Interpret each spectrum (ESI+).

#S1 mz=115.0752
115.0754 21 C6H11O2+ precursor
104.0304 3
100.0242 2
97.0648 5 C6H9O+
97.0285 10
90.9477 2
87.0441 14 C4H7O2+
87.0077 21
85.0285 18 C4H5O2+
81.0336 2
80.0347 2
75.0443 3
74.9311 3
73.0287 100 C3H5O2+
72.9374 5
72.0281 5
71.0494 6 C4H7O+
71.0294 13
69.0702 5 C5H9+
69.0338 25 C4H5O+
59.0496 9 C3H7O+
57.0340 5 C3H5O+
56.9653 8
55.0183 5 C3H3O+
Identity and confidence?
C6H11O2+; most likely C6H10O2 as [M+H]+. No structure assigned. Estimated probability 0.77. RT 0.6 min.

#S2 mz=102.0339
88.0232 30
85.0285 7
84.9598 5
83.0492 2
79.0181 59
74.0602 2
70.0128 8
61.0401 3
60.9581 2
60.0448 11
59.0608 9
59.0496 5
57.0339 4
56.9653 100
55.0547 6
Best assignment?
Unassigned. RT 0.6 min.

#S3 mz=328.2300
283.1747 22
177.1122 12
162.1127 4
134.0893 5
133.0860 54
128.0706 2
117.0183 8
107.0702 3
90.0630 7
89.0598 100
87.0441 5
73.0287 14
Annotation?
Low-mass fragments fit 89.0598 C4H9O2+, 87.0441 C4H7O2+, 73.0287 C3H5O2+. Commonly read as 89.0598 (polyethylene glycol unit), though other structures fit. RT 0.6 min.

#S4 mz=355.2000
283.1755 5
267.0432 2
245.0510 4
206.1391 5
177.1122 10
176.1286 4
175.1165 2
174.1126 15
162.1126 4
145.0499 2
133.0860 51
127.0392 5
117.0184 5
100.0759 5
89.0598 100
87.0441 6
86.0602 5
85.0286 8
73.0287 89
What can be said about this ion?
Low-mass fragments fit 174.1126 C8H16NO3+, 89.0598 C4H9O2+, 87.0441 C4H7O2+, 86.0602 C4H8NO+, 85.0286 C4H5O2+, 73.0287 C3H5O2+. Commonly read as 89.0598 (polyethylene glycol unit), though other structures fit. RT 0.6 min.

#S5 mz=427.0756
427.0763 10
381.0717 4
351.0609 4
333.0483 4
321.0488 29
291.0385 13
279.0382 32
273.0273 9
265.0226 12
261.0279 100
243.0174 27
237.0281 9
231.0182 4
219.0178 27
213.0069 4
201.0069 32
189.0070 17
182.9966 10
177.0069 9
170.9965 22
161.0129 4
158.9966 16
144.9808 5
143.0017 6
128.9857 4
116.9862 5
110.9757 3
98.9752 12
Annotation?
Tentative formulas, best first: C11H25O13P2+ (96% of fragment height). Mass differences fit C6H10O5 to 265.0226. RT 0.7 min.

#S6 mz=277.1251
277.1254 81 C10H22NaO7+ precursor
260.1188 5
259.1150 100 C10H20NaO6+
245.0998 3
186.9692 4
163.0278 2
145.0497 2
127.0390 2
97.0285 22 C5H5O2+
85.0285 7 C4H5O2+
Best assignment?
C10H22NaO7+; most likely C10H22O7 as [M+Na]+. No structure assigned. Estimated probability 0.84. RT 0.5 min.

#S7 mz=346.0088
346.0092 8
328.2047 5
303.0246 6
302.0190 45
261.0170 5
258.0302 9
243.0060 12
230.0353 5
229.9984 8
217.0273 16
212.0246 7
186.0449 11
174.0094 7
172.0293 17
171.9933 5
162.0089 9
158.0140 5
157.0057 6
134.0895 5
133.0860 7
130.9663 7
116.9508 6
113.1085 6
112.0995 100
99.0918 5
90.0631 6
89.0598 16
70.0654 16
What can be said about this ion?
Reads as iron adduct ion (FeC10H14N2O8+). Estimated probability 0.66. RT 0.5 min.

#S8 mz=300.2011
283.1747 35 C12H27O7+
282.1907 3
239.1484 3
237.1334 10 C10H21O6+
219.1229 32 C10H19O5+
195.1225 3
177.1122 14
157.0861 2
151.0967 3
133.0859 56
131.0703 21 C6H11O3+
113.0596 8 C6H9O2+
107.0701 5 C4H11O3+
90.0631 3
89.0598 99 C4H9O2+
88.0475 2
87.0441 100 C4H7O2+
69.0338 6 C4H5O+
59.0495 2
What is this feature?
Likely Hexaethylene glycol, OCCOCCOCCOCCOCCOCCO (C12H26O7, [M+NH4]+). Class: Organooxygen compounds. Estimated probability 0.81. RT 0.5 min.
Chance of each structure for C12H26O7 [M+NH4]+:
  81% Hexaethylene glycol, OCCOCCOCCOCCOCCOCCO
  19% something else

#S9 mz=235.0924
235.0914 21 C8H15N2O6+ precursor
217.0804 10
216.0925 9
211.9311 8
189.0872 17 C7H13N2O4+
174.9692 4
160.0606 31 C6H10NO4+
133.0860 5
132.0655 23 C5H10NO3+
131.9743 21
129.0547 7 C6H9O3+
125.0238 5 C6H5O3+
121.0285 7 C7H5O2+
113.9637 50
109.0285 100 C6H5O2+
103.0389 4 C4H7O3+
102.0550 87 C4H8NO2+
101.0596 4
97.0286 5 C5H5O2+
89.0598 13 C4H9O2+
87.0441 13 C4H7O2+
86.0601 4 C4H8NO+
85.0285 5 C4H5O2+
81.0337 47 C5H5O+
73.0286 4
72.9373 4
69.0337 4 C4H5O+
56.0500 20 C3H6N+
Best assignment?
Tentatively Ethylenediaminetriacetic acid, O=C(O)CNCCN(CC(=O)O)CC(=O)O or a related isomer (C8H14N2O6, [M+H]+). Class: Carboxylic acids and derivatives. Estimated probability 0.51. RT 0.6 min.
Chance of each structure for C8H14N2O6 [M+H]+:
  42% Ethylenediaminetriacetic acid, O=C(O)CNCCN(CC(=O)O)CC(=O)O
  58% something else

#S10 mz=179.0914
145.0495 5 C6H9O4+
127.0390 12 C6H7O3+
117.0546 9 C5H9O3+
97.0285 3
89.0598 11 C4H9O2+
85.0285 14 C4H5O2+
73.0287 100 C3H5O2+
69.0338 4
59.0496 7 C3H7O+
Best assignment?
C7H15O5+; most likely C7H14O5 as [M+H]+. No structure assigned. This scan alone may not settle the call. Estimated probability 0.77. RT 0.7 min.
Chance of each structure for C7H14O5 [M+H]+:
  16% 2-ethoxyoxane-3,4,5-triol, CCOC1OCC(O)C(O)C1O
  4% 5,6-dimethoxyoxane-3,4-diol, COC1OCC(O)C(O)C1OC
  80% something else

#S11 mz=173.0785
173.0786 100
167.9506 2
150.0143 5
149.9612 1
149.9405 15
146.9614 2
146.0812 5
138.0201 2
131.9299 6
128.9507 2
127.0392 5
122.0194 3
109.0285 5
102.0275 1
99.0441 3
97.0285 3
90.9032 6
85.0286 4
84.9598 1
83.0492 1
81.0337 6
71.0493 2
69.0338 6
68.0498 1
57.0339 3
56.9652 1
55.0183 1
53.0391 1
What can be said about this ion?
Tentative composition C6H14NaO4+. RT 0.5 min.

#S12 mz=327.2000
327.2007 4 C14H31O8+ precursor
283.1746 8 C12H27O7+
177.1122 10 C8H17O4+
174.1126 5
133.0859 49
131.0703 2
128.0706 8
117.0182 5 C4H5O4+
107.0702 3
90.0630 2
89.0598 100 C4H9O2+
87.0441 11 C4H7O2+
86.0601 4
85.0285 3
74.0967 2
73.0287 6 C3H5O2+
What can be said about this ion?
Likely heptaethylene glycol, OCCOCCOCCOCCOCCOCCOCCO (C14H30O8, [M+H]+). Class: Organooxygen compounds. Estimated probability 0.72. RT 0.7 min.
Chance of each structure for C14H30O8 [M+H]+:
  72% heptaethylene glycol, OCCOCCOCCOCCOCCOCCOCCO
  28% something else

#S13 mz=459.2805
447.3455 2
177.1122 11 C8H17O4+
133.0860 53
131.0706 2
98.0602 4
89.0598 100 C4H9O2+
87.0442 7 C4H7O2+
73.0286 6 C3H5O2+
Identity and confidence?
[M+H]+ of C20H42O11; best candidate, uncertain: decaethylene glycol, OCCOCCOCCOCCOCCOCCOCCOCCOCCOCCO. Estimated probability 0.67. RT 0.6 min.
Chance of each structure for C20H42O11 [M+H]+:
  67% decaethylene glycol, OCCOCCOCCOCCOCCOCCOCCOCCOCCOCCO
  33% something else

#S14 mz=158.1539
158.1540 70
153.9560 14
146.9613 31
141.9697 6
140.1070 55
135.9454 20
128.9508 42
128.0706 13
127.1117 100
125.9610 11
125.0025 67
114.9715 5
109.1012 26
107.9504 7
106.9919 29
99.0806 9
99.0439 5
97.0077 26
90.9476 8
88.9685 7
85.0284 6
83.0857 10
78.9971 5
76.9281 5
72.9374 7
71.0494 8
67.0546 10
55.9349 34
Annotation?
Ion formula C9H20NO+; adduct and structure open. Much of the strong signal is not assigned to this ion. RT 0.7 min.

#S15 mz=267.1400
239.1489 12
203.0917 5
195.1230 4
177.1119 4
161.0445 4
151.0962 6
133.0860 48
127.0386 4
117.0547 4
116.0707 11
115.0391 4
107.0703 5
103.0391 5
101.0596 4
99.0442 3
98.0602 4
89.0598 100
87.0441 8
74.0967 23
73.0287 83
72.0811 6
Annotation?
Low-mass fragments fit 89.0598 C4H9O2+, 87.0441 C4H7O2+, 73.0287 C3H5O2+. Commonly read as 89.0598 (polyethylene glycol unit), though other structures fit. RT 0.6 min.

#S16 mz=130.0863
130.0863 38 C6H12NO2+ precursor
113.9637 4
111.0332 13
109.0285 6
99.0633 4
99.0441 5 C5H7O2+
98.0601 100 C5H8NO+
97.0078 2
87.0441 7 C4H7O2+
87.0041 12
85.0285 3
83.0492 2
81.0337 5 C5H5O+
71.0495 34 C4H7O+
70.0655 30 C4H8N+
69.0339 2
57.0340 2
56.9653 3
Identity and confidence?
C6H12NO2+; most likely C6H11NO2 as [M+H]+. No structure assigned. Estimated probability 0.75. RT 0.6 min.

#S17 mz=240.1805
196.1262 4
195.1227 100 C8H19O5+
177.1121 7 C8H17O4+
151.0965 6 C6H15O4+
133.0859 33
107.0703 6 C4H11O3+
103.0389 3
89.0597 70 C4H9O2+
What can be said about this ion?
Likely 3,6,9,12-Tetraoxatetradecan-1-ol, CCOCCOCCOCCOCCO (C10H22O5, [M+NH4]+). Estimated probability 0.73. RT 0.5 min.
Chance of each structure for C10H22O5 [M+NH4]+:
  73% 3,6,9,12-Tetraoxatetradecan-1-ol, CCOCCOCCOCCOCCO
  27% something else

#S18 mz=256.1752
239.1488 23 C10H23O6+
238.1652 4
207.0871 4
203.0917 4
193.1071 10 C8H17O5+
189.0758 10
177.1123 4 C8H17O4+
176.1007 3
175.0966 97 C8H15O4+
161.0808 3
147.0650 4
145.0499 3
133.0859 28
131.0705 7 C6H11O3+
121.0494 2
119.0703 4 C5H11O3+
117.0546 3
107.0703 2
103.0753 3
103.0390 33 C4H7O3+
101.0233 3
99.0441 9 C5H7O2+
89.0598 45 C4H9O2+
88.0475 7
87.0442 100 C4H7O2+
85.0285 3
73.0286 5 C3H5O2+
59.0496 6 C3H7O+
Best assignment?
Tentatively 2-[2-[2-(2,2-dimethoxyethoxy)ethoxy]ethoxy]ethanol, COC(COCCOCCOCCO)OC or a related isomer (C10H22O6, [M+NH4]+). Estimated probability 0.51. RT 0.7 min.
Chance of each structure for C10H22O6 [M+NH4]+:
  46% 2-[2-[2-(2,2-dimethoxyethoxy)ethoxy]ethoxy]ethanol, COC(COCCOCCOCCO)OC
  5% pentaethylene glycol, OCCOCCOCCOCCOCCO
  5% 2-[2-(2,2-dimethoxyethoxy)ethoxy]-1,1-dimethoxyethane, COC(COCCOCC(OC)OC)OC
  44% something else

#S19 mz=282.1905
282.1892 5 C12H28NO6+ precursor
219.1228 6 C10H19O5+
195.1228 5 C8H19O5+
177.1121 8 C8H17O4+
151.0965 3
133.0860 40
131.0706 6 C6H11O3+
107.0704 3
89.0598 100 C4H9O2+
88.0758 8
87.0442 31 C4H7O2+
74.0966 11
73.0287 5 C3H5O2+
Identity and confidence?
Tentatively 18-Crown-6, C1COCCOCCOCCOCCOCCO1 or a related isomer (C12H24O6, [M+NH4]+). Class: Organooxygen compounds. Estimated probability 0.51. RT 0.6 min.
Chance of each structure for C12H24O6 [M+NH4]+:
  45% 18-Crown-6, C1COCCOCCOCCOCCOCCO1
  55% something else

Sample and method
Source given for the study: environmental samples
Mass spectrometer: Q Exactive
Preparation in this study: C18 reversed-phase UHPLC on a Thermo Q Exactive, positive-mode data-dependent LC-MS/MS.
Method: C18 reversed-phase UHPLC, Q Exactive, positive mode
Data set: EMP 500 Metabolomics
